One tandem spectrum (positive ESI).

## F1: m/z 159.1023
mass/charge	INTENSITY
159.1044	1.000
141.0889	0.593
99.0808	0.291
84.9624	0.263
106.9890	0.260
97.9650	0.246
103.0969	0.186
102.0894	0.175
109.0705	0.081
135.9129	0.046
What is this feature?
Neutral losses: C2H4O2 to 99.0808. Observed at 1.8 min.

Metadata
Organism: Homo sapiens
Instrument: maXis
Study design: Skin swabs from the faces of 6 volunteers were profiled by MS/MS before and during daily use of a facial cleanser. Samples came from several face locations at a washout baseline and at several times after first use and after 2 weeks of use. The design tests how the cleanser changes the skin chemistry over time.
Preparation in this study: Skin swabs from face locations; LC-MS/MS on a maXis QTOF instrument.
Time: day 1, 8 hours after first use
Material: facial skin swab
Treatment: Colgate facial cleanser
Title: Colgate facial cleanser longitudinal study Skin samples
